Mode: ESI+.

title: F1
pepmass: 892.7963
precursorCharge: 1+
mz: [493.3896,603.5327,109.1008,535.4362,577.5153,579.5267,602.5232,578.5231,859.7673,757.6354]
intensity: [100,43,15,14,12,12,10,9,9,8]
annotation: ["C30H53O5+","C39H71O4+","C8H13+","C33H59O5+",null,null,null,null,null,null]
Tentative composition C55H106NO7+. Confidence 0.60. Eluted at 10.9 min. CE 35.

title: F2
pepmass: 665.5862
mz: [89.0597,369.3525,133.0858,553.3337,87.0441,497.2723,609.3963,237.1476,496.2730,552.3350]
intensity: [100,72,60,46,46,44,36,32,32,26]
annotation: [null,"C27H45+",null,null,"C4H7O2+",null,null,"C14H21O3+",null,null]
Ion C45H77O3+, likely [M+H]+ of C45H76O3; structure open. Class: Steroids and steroid derivatives. A better scan would help confirm this. Confidence 0.82. Eluted at 11.0 min. CE 35.

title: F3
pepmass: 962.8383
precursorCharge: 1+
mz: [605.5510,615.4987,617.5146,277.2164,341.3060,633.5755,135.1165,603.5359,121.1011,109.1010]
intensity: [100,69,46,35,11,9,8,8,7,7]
annotation: ["C39H73O4+",null,"C39H69O5+","C18H29O2+","C21H41O3+",null,"C10H15+","C39H71O4+","C9H13+","C8H13+"]
Tentative composition C59H112NO8+. Eluted at 11.0 min. CE 35.

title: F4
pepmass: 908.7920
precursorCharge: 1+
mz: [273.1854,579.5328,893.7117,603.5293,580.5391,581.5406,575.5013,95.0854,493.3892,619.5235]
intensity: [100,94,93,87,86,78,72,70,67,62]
Fragments with one fitting formula: 95.0854 C7H11+. Eluted at 11.0 min. CE 35.

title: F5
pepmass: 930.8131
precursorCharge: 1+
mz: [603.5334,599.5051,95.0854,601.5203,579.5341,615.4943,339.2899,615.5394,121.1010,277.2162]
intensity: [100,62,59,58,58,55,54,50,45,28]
annotation: ["C39H71O4+","C39H67O4+","C7H11+","C39H69O4+","C37H71O4+",null,"C21H39O3+",null,"C9H13+","C18H29O2+"]
Tentative composition C58H108NO7+. Eluted at 11.0 min. CE 35.

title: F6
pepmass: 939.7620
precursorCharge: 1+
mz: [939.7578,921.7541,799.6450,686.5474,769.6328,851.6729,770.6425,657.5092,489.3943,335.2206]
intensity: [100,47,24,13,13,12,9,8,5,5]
annotation: ["C57H104NaO8+ precursor","C57H102NaO7+","C50H87O7+",null,null,"C52H92NaO7+","C49H86O6+•","C41H69O6+","C31H53O4+","C20H31O4+"]
Tentative composition C57H104NaO8+. Eluted at 11.0 min. CE 35.

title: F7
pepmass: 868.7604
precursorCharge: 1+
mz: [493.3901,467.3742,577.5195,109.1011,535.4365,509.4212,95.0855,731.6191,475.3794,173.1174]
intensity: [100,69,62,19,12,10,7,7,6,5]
Fragments with one fitting formula: 173.1174 C9H17O3+, 109.1011 C8H13+, 95.0855 C7H11+. Eluted at 11.0 min. CE 35.

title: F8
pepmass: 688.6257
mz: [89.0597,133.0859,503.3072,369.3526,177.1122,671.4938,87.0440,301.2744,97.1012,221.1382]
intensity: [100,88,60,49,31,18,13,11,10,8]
Fragments with one fitting formula: 133.0859 C6H13O3+, 97.1012 C7H13+, 89.0597 C4H9O2+, 87.0440 C4H7O2+. Often a marker: 133.0859 (polyethylene glycol unit), 89.0597 (polyethylene glycol unit); isomers are possible. The spectrum may be mixed. Eluted at 11.0 min. CE 35.

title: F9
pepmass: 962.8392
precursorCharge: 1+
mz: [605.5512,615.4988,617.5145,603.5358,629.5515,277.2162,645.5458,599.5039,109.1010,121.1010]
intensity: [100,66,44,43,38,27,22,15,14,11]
annotation: ["C39H73O4+",null,"C39H69O5+","C39H71O4+","C41H73O4+","C18H29O2+","C41H73O5+",null,"C8H13+","C9H13+"]
Tentative composition C59H112NO8+. Eluted at 11.0 min. CE 35.

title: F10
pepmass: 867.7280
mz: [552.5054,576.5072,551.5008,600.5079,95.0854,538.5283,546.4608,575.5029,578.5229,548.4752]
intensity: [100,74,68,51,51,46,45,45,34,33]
Fragments with one fitting formula: 95.0854 C7H11+. The spectrum may be mixed. Eluted at 11.0 min. CE 35.

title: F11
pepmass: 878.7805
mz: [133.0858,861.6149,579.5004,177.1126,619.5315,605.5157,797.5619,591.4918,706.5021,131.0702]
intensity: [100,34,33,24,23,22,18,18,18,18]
annotation: [null,null,null,null,"C39H71O5+","C38H69O5+",null,null,null,"C6H11O3+"]
Tentative composition C54H104NO7+. The spectrum may be mixed. Eluted at 11.0 min. CE 35.

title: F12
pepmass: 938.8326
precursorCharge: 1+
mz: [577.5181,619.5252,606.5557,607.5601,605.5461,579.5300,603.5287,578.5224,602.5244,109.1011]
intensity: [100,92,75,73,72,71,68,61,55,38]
Tentative composition C57H110NO8+. What was isolated is the M+2 isotope of that ion. Eluted at 11.0 min. CE 35.

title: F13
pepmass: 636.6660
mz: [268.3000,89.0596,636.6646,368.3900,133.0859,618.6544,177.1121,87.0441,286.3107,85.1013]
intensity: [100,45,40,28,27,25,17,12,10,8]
annotation: ["C18H38N+",null,"C42H86NO2+ precursor",null,null,"C42H84NO+",null,"C4H7O2+","C18H40NO+","C6H13+"]
Ion C42H86NO2+, likely [M+H]+ of C42H85NO2; structure open. Confidence 0.72. Eluted at 11.0 min. CE 35.
Candidates for C42H85NO2 [M+H]+, with the chance of each: N-[(2S,3R)-3-hydroxyoctadecan-2-yl]tetracosanamide, CCCCCCCCCCCCCCCCCCCCCCCC(=O)NC(C)C(O)CCCCCCCCCCCCCCC 30% | N-(1-hydroxyoctadecan-2-yl)tetracosanamide, CCCCCCCCCCCCCCCCCCCCCCCC(=O)NC(CO)CCCCCCCCCCCCCCCC 5% | not listed 65%

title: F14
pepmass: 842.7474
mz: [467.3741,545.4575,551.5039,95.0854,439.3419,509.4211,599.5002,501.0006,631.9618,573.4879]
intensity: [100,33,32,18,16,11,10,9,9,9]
Fragments with one fitting formula: 95.0854 C7H11+. Eluted at 11.0 min. CE 35.

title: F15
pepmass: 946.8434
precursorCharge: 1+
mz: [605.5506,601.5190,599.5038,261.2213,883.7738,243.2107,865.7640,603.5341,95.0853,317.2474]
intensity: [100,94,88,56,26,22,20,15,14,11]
annotation: ["C39H73O4+","C39H69O4+",null,"C18H29O+","C57H103O6+","C18H27+","C57H101O5+","C39H71O4+","C7H11+","C21H33O2+"]
Tentative composition C59H112NO7+. Eluted at 11.0 min. CE 35.

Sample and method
Organism or sample type: Homo sapiens
Mass spectrometer: Obitrap ID-X Tribrid
Material: tibial bone
Clinical group: deceased body donor
Decomposition stage: Fresh
Method: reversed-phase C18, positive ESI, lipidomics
Time: 2-10 days (fresh, pre-placement)
Data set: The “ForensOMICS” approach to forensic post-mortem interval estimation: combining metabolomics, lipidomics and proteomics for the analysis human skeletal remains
